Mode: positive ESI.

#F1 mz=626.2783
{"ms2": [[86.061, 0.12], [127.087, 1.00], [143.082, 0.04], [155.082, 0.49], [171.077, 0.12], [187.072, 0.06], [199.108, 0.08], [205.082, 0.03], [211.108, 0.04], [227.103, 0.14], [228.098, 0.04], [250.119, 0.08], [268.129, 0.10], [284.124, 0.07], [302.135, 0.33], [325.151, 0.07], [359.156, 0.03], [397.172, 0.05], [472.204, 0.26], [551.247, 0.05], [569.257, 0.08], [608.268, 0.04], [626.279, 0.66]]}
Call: C26H40N7O11+; most likely C26H39N7O11 as [M+H]+. No structure assigned. Likely class: Polypeptides. RT 0.9 min.
Peaks: 626.279 precursor | 608.268 C26H38N7O10+ (loss of H2O) | 569.257 C24H37N6O10+ (loss of C2H3NO) | 551.247 C24H35N6O9+ (loss of C2H5NO2) | 472.204 C19H30N5O9+ | 302.135 C12H20N3O6+ | 284.124 C12H18N3O5+ | 268.129 C12H18N3O4+ | 250.119 C12H16N3O3+ | 227.103 C10H15N2O4+ | 199.108 C9H15N2O3+ | 187.072 C7H11N2O4+ | 171.077 C7H11N2O3+ | 155.082 C7H11N2O2+ | 143.082 C6H11N2O2+ | 127.087 C6H11N2O+ | 86.061 C4H8NO+

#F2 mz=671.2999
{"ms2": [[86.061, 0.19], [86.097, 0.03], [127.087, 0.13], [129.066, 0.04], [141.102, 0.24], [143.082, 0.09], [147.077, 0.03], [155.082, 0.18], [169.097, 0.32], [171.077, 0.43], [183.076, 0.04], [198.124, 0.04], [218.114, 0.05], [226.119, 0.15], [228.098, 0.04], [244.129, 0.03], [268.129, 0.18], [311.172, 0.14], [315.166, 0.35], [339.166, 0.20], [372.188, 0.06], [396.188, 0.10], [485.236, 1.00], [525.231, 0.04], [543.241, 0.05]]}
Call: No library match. Ranked ion formulas (unconfirmed): C26H47N4O16+ (score 0.09, explains 100%). Small ions: 171.077 C7H11N2O3+, 155.082 C7H11N2O2+, 143.082 C6H11N2O2+, 141.102 C7H13N2O+, 127.087 C6H11N2O+, 86.061 C4H8NO+. RT 0.9 min.

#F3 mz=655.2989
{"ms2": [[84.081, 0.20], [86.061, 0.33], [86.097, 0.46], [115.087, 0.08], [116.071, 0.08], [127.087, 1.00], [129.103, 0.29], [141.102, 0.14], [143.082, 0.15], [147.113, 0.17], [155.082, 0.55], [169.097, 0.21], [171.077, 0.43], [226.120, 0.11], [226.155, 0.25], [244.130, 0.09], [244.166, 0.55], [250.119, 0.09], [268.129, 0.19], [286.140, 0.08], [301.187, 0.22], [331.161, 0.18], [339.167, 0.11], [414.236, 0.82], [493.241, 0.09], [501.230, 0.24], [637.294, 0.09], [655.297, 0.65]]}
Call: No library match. No confident formula. Small ions: 171.077 C7H11N2O3+, 169.097 C8H13N2O2+, 155.082 C7H11N2O2+, 147.113 C6H15N2O2+, 143.082 C6H11N2O2+, 141.102 C7H13N2O+, 129.103 C6H13N2O+, 127.087 C6H11N2O+, 116.071 C5H10NO2+, 115.087 C5H11N2O+, 86.097 C5H12N+, 86.061 C4H8NO+, 84.081 C5H10N+. Commonly read as 86.097 (leucine or isoleucine immonium), 84.081 (lysine or pipecolate immonium), though other structures fit. RT 0.9 min.

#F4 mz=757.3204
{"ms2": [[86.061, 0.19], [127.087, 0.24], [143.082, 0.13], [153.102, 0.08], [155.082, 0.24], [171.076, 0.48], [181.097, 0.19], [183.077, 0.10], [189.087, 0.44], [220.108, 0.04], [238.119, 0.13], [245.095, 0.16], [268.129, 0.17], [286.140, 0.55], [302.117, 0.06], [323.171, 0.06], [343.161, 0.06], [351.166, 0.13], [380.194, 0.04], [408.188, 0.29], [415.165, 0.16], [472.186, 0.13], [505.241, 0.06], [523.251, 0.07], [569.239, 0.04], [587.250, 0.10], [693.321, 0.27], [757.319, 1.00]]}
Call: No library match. No confident formula. Small ions: 171.076 C7H11N2O3+, 155.082 C7H11N2O2+, 153.102 C8H13N2O+, 143.082 C6H11N2O2+, 127.087 C6H11N2O+, 86.061 C4H8NO+. RT 0.9 min.

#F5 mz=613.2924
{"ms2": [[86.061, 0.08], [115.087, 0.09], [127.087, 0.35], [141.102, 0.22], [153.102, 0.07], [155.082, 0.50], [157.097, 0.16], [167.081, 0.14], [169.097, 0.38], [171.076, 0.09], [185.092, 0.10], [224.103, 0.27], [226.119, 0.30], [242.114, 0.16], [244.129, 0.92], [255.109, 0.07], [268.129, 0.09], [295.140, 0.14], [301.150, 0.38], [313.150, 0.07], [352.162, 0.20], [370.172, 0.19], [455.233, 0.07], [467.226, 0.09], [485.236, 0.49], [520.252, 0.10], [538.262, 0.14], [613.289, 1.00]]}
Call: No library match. Ranked ion formulas (unconfirmed): C24H45N4O14+ (score 0.51, explains 100%). Top candidate: [M+H]+ of C24H44N4O14. If C24H45N4O14+: assigned ions: 538.262 C22H40N3O12+, 520.252 C22H38N3O11+, 485.236 C19H37N2O12+, 467.226 C19H35N2O11+, 455.233 C17H35N4O10+, 370.172 C14H28NO10+, 352.162 C14H26NO9+, 268.129 C12H18N3O4+, 244.129 C10H18N3O4+, 242.114 C10H16N3O4+, 226.119 C10H16N3O3+, 224.103 C10H14N3O3+, 185.092 C8H13N2O3+, 171.076 C7H11N2O3+, 169.097 C8H13N2O2+, 167.081 C8H11N2O2+, 157.097 C7H13N2O2+, 155.082 C7H11N2O2+, 153.102 C8H13N2O+, 141.102 C7H13N2O+, 127.087 C6H11N2O+, 115.087 C5H11N2O+, 86.061 C4H8NO+. Losses from the precursor: C2H5NO2 to 538.262. RT 1.0 min.

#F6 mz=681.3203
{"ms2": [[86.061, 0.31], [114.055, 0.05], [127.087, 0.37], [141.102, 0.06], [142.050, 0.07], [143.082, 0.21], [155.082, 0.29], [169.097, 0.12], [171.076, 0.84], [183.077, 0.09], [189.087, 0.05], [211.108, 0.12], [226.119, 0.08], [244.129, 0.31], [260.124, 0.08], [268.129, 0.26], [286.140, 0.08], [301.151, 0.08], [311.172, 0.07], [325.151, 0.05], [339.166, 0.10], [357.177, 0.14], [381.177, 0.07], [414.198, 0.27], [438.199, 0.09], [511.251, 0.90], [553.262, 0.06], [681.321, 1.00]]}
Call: C29H45N8O11+; most likely C29H44N8O11 as [M+H]+. No structure assigned. RT 1.0 min.
Peaks: 681.321 precursor | 511.251 C22H35N6O8+ | 286.140 C12H20N3O5+ | 268.129 C12H18N3O4+ | 260.124 C10H18N3O5+ | 244.129 C10H18N3O4+ | 226.119 C10H16N3O3+ | 211.108 C10H15N2O3+ | 189.087 C7H13N2O4+ | 183.077 C8H11N2O3+ | 171.076 C7H11N2O3+ | 169.097 C8H13N2O2+ | 155.082 C7H11N2O2+ | 143.082 C6H11N2O2+ | 142.050 C6H8NO3+ | 141.102 C7H13N2O+ | 127.087 C6H11N2O+ | 114.055 C5H8NO2+ | 86.061 C4H8NO+

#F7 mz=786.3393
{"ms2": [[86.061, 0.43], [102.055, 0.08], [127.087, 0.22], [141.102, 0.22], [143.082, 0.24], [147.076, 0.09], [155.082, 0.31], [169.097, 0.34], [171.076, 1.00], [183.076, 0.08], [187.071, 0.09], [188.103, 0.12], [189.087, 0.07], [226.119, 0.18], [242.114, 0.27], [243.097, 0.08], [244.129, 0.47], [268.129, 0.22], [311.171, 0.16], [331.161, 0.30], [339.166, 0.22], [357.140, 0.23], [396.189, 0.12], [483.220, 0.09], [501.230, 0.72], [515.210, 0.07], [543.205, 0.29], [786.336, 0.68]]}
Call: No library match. No confident formula. Small ions: 171.076 C7H11N2O3+, 147.076 C5H11N2O3+, 143.082 C6H11N2O2+, 127.087 C6H11N2O+, 102.055 C4H8NO2+, 86.061 C4H8NO+. RT 1.0 min.

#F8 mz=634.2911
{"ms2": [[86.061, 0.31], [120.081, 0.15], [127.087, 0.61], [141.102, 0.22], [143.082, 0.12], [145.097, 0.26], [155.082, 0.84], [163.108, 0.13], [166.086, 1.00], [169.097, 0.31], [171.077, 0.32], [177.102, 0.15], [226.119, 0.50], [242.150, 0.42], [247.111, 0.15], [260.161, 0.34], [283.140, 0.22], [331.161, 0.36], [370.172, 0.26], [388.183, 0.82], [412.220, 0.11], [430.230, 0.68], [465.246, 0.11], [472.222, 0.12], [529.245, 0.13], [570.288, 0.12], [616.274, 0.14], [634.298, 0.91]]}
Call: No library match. No confident formula. Small ions: 171.077 C7H11N2O3+, 163.108 C6H15N2O3+, 155.082 C7H11N2O2+, 145.097 C6H13N2O2+, 143.082 C6H11N2O2+, 127.087 C6H11N2O+, 120.081 C8H10N+, 86.061 C4H8NO+. RT 1.0 min.

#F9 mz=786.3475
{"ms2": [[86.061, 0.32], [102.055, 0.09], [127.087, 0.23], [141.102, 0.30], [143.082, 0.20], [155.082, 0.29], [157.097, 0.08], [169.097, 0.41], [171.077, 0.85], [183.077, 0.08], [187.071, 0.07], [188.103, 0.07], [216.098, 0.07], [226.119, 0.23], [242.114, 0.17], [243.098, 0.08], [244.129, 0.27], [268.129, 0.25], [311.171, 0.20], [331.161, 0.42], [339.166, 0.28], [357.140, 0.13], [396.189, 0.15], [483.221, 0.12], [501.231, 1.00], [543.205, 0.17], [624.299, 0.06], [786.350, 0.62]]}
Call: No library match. No confident formula. Small ions: 171.077 C7H11N2O3+, 169.097 C8H13N2O2+, 157.097 C7H13N2O2+, 155.082 C7H11N2O2+, 143.082 C6H11N2O2+, 141.102 C7H13N2O+, 127.087 C6H11N2O+, 102.055 C4H8NO2+, 86.061 C4H8NO+. RT 1.0 min.

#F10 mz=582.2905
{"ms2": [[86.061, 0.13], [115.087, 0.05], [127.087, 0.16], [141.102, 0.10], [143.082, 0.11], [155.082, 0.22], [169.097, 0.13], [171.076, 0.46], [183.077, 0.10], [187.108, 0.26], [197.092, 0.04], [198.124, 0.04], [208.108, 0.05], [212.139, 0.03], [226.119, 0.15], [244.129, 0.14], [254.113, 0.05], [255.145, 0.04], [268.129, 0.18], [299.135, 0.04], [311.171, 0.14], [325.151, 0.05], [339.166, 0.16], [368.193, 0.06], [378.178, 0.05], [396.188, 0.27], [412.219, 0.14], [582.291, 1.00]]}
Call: C25H40N7O9+; most likely C25H39N7O9 as [M+H]+. No structure assigned. Likely class: Polypeptides. This scan alone may not settle the call. RT 1.0 min.
Peaks: 582.291 precursor | 412.219 C18H30N5O6+ | 396.188 C17H26N5O6+ | 268.129 C12H18N3O4+ | 254.113 C11H16N3O4+ | 244.129 C10H18N3O4+ | 226.119 C10H16N3O3+ | 212.139 C10H18N3O2+ | 208.108 C10H14N3O2+ | 198.124 C9H16N3O2+ | 197.092 C9H13N2O3+ | 187.108 C8H15N2O3+ | 183.077 C8H11N2O3+ | 171.076 C7H11N2O3+ | 169.097 C8H13N2O2+ | 155.082 C7H11N2O2+ | 143.082 C6H11N2O2+ | 141.102 C7H13N2O+ | 127.087 C6H11N2O+ | 115.087 C5H11N2O+ | 86.061 C4H8NO+

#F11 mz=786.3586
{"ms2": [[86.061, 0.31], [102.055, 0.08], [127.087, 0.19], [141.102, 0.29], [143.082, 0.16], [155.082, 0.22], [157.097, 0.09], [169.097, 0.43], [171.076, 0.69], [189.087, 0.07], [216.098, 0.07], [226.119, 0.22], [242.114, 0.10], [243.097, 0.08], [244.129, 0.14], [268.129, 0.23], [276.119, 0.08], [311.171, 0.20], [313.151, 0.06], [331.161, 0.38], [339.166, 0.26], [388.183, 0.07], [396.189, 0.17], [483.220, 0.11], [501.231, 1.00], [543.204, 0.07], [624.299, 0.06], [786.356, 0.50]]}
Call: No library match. No confident formula. Small ions: 171.076 C7H11N2O3+, 157.097 C7H13N2O2+, 143.082 C6H11N2O2+, 127.087 C6H11N2O+, 102.055 C4H8NO2+, 86.061 C4H8NO+. RT 1.0 min.

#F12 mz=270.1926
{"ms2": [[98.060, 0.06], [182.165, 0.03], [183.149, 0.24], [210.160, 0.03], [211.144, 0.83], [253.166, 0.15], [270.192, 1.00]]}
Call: [M+H]+ of C12H23N5O2; a weak lead is cyclo(L-Leu-Arg), CC(C)CC1NC(=O)C(CCCNC(=N)N)NC1=O or something close to it. Likely class: Carboxylic acids and derivatives. RT 1.0 min.
Structure candidates for C12H23N5O2 [M+H]+, most likely first: cyclo(L-Leu-Arg), CC(C)CC1NC(=O)C(CCCNC(=N)N)NC1=O: 36% | CCC(C)C1NC(=O)C(CCCNC(=N)N)NC1=O (in silico): 8% | none of these: 56%
Peaks: 270.192 precursor | 253.166 C12H21N4O2+ (loss of NH3) | 211.144 C11H19N2O2+ (loss of CH5N3) | 183.149 C10H19N2O+ (loss of C2H5N3O) | 98.060 C5H8NO+

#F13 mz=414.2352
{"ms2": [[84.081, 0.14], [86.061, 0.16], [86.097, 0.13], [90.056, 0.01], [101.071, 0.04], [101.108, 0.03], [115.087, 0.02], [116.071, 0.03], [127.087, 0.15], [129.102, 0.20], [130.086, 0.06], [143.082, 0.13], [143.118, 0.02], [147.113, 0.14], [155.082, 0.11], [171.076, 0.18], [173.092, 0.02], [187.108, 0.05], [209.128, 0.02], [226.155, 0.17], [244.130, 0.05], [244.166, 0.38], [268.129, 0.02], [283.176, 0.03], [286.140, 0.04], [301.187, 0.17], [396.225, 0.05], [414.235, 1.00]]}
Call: Likely NCCCCC(NC(=O)C1CCCN1C(=O)CNC(=O)C1CC(O)CN1)C(=O)O or a close isomer (C18H31N5O6, [M+H]+). Likely class: Polypeptides. RT 1.0 min.
Structure candidates for C18H31N5O6 [M+H]+, most likely first: NCCCCC(NC(=O)C1CCCN1C(=O)CNC(=O)C1CC(O)CN1)C(=O)O: 72% | none of these: 28%
Peaks: 414.235 precursor | 396.225 C18H30N5O5+ (loss of H2O) | 301.187 C13H25N4O4+ | 286.140 C12H20N3O5+ | 283.176 C13H23N4O3+ | 268.129 C12H18N3O4+ | 244.166 C11H22N3O3+ | 244.130 C10H18N3O4+ | 226.155 C11H20N3O2+ | 209.128 C11H17N2O2+ | 187.108 C8H15N2O3+ | 173.092 C7H13N2O3+ | 171.076 C7H11N2O3+ | 155.082 C7H11N2O2+ | 147.113 C6H15N2O2+ | 143.118 C7H15N2O+ | 143.082 C6H11N2O2+ | 130.086 C6H12NO2+ | 129.102 C6H13N2O+ | 127.087 C6H11N2O+ | 116.071 C5H10NO2+ | 115.087 C5H11N2O+ | 101.108 C5H13N2+ | 101.071 C4H9N2O+ | 86.097 C5H12N+ | 86.061 C4H8NO+ | 84.081 C5H10N+

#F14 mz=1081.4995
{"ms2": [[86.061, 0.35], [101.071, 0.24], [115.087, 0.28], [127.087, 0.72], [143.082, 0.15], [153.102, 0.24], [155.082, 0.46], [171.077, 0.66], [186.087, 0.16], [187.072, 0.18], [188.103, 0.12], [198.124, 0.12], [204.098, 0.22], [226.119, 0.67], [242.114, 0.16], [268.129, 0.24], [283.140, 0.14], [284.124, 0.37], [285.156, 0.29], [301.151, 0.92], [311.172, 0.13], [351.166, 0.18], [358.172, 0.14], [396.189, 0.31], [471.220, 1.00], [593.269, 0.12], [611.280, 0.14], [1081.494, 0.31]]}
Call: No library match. No confident formula. Small ions: 171.077 C7H11N2O3+, 153.102 C8H13N2O+, 143.082 C6H11N2O2+, 127.087 C6H11N2O+, 115.087 C5H11N2O+, 101.071 C4H9N2O+, 86.061 C4H8NO+. RT 1.1 min.

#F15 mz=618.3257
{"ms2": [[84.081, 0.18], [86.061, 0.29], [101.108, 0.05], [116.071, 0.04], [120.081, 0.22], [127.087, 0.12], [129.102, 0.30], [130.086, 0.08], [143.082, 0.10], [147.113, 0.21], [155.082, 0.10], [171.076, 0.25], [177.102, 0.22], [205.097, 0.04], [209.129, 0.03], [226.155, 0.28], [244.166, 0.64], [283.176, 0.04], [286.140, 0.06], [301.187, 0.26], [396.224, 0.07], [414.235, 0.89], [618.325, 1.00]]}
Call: Likely NCCCCC(NC(=O)C1CCCN1C(=O)CNC(=O)C1CC(O)CN1C(=O)C(Cc1ccccc1)NC(=O)CN)C(=O)O or a close isomer (C29H43N7O8, [M+H]+). Likely class: Carboxylic acids and derivatives. RT 1.1 min.
Structure candidates for C29H43N7O8 [M+H]+, most likely first: NCCCCC(NC(=O)C1CCCN1C(=O)CNC(=O)C1CC(O)CN1C(=O)C(Cc1ccccc1)NC(=O)CN)C(=O)O: 75% | none of these: 25%
Peaks: 618.325 precursor | 414.235 C18H32N5O6+ | 396.224 C18H30N5O5+ | 301.187 C13H25N4O4+ | 286.140 C12H20N3O5+ | 244.166 C11H22N3O3+ | 226.155 C11H20N3O2+ | 205.097 C11H13N2O2+ | 177.102 C10H13N2O+ | 171.076 C7H11N2O3+ | 155.082 C7H11N2O2+ | 147.113 C6H15N2O2+ | 143.082 C6H11N2O2+ | 130.086 C6H12NO2+ | 129.102 C6H13N2O+ | 127.087 C6H11N2O+ | 120.081 C8H10N+ | 116.071 C5H10NO2+ | 101.108 C5H13N2+ | 86.061 C4H8NO+ | 84.081 C5H10N+

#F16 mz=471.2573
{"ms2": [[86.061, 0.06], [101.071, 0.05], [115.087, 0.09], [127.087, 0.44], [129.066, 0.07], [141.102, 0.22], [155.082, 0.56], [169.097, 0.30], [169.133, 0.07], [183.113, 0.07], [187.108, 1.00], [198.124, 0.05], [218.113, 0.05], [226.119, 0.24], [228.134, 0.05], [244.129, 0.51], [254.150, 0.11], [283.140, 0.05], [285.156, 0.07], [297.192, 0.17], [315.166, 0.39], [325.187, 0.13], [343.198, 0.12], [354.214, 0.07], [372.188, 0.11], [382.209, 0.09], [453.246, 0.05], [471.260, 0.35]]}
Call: Ion formula probably C20H35N6O7+. Another ion of the same compound would help confirm this. RT 1.1 min.
Peaks: 471.260 precursor | 453.246 C20H33N6O6+ (loss of H2O) | 382.209 C17H28N5O5+ (loss of C3H7NO2) | 372.188 C15H26N5O6+ (loss of C5H9NO) | 354.214 C16H28N5O4+ | 343.198 C15H27N4O5+ | 325.187 C15H25N4O4+ | 315.166 C13H23N4O5+ | 285.156 C12H21N4O4+ | 283.140 C12H19N4O4+ | 254.150 C12H20N3O3+ | 244.129 C10H18N3O4+ | 228.134 C10H18N3O3+ | 226.119 C10H16N3O3+ | 218.113 C8H16N3O4+ | 198.124 C9H16N3O2+ | 187.108 C8H15N2O3+ | 183.113 C9H15N2O2+ | 169.133 C9H17N2O+ | 169.097 C8H13N2O2+ | 155.082 C7H11N2O2+ | 141.102 C7H13N2O+ | 129.066 C5H9N2O2+ | 127.087 C6H11N2O+ | 115.087 C5H11N2O+ | 101.071 C4H9N2O+ | 86.061 C4H8NO+

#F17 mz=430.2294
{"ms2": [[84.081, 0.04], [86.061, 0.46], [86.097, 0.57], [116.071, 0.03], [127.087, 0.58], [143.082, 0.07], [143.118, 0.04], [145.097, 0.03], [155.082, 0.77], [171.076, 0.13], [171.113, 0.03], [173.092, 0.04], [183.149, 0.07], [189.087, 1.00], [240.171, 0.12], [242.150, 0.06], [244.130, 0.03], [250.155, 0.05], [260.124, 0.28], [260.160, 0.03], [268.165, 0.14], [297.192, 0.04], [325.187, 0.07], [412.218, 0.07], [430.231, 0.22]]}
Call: C18H32N5O7+; most likely C18H31N5O7 as [M+H]+. No structure assigned. Likely class: Polypeptides. RT 1.1 min.
Structure candidates for C18H31N5O7 [M+H]+, most likely first: CC(C)CC(NC(=O)C1CCCN1C(=O)CN)C(=O)NCC(=O)NC(CO)C(=O)O: 7% | CCC(C)C(NC(=O)C1CCCN1C(=O)CN)C(=O)NCC(=O)NC(CO)C(=O)O: 4% | none of these: 89%
Peaks: 430.231 precursor | 412.218 C18H30N5O6+ (loss of H2O) | 325.187 C15H25N4O4+ | 268.165 C13H22N3O3+ | 260.124 C10H18N3O5+ | 250.155 C13H20N3O2+ | 242.150 C11H20N3O3+ | 240.171 C12H22N3O2+ | 189.087 C7H13N2O4+ | 183.149 C10H19N2O+ | 173.092 C7H13N2O3+ | 171.076 C7H11N2O3+ | 155.082 C7H11N2O2+ | 143.082 C6H11N2O2+ | 127.087 C6H11N2O+ | 86.097 C5H12N+ | 86.061 C4H8NO+ | 84.081 C5H10N+

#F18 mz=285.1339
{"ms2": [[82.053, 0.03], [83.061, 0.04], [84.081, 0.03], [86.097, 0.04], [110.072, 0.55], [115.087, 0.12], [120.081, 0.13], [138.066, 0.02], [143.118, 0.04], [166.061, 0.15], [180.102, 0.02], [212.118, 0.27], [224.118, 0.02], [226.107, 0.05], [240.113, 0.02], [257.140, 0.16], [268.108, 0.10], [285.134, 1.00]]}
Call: [M+H]+ of C15H16N4O2; a weak lead is CYCLO(-HIS-PHE), O=C1NC(Cc2cnc[nH]2)C(=O)NC1Cc1ccccc1 or something close to it. Likely class: Carboxylic acids and derivatives. RT 1.1 min.
Structure candidates, most likely first: CYCLO(-HIS-PHE), O=C1NC(Cc2cnc[nH]2)C(=O)NC1Cc1ccccc1 as [M+H]+: 70% | Phe-his, NC(Cc1ccccc1)C(=O)NC(Cc1cnc[nH]1)C(=O)O as [M+H-H2O]+: 9% | none of these: 21%
Peaks: 285.134 precursor | 268.108 C15H14N3O2+ (loss of NH3) | 257.140 C14H17N4O+ (loss of CO) | 240.113 C14H14N3O+ (loss of CH3NO) | 212.118 C13H14N3+ (loss of C2H3NO2) | 166.061 C7H8N3O2+ | 138.066 C6H8N3O+ | 120.081 C8H10N+ | 115.087 C5H11N2O+ | 110.072 C5H8N3+ | 86.097 C5H12N+ | 84.081 C5H10N+ | 83.061 C4H7N2+

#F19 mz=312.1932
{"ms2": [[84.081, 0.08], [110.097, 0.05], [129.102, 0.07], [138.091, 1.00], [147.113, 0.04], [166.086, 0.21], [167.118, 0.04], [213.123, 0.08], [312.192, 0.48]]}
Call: Ion formula probably C15H26N3O4+. RT 1.1 min.
Structure candidates for C15H25N3O4 [M+H]+, most likely first: NCCCCC(NC(=O)C1CCCN1C(=O)C1CC1)C(=O)O (in silico): 12% | none of these: 88%
Peaks: 312.192 precursor | 213.123 C10H17N2O3+ (loss of C5H9NO) | 167.118 C9H15N2O+ | 166.086 C9H12NO2+ | 147.113 C6H15N2O2+ | 138.091 C8H12NO+ | 129.102 C6H13N2O+ | 110.097 C7H12N+ | 84.081 C5H10N+

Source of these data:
MS platform: Q Exactive
Sample: run type: medium control; extract: PPL SPE, acidified to pH 2; method: native ESI with post-column iron addition; medium: iron-free medium
Dataset: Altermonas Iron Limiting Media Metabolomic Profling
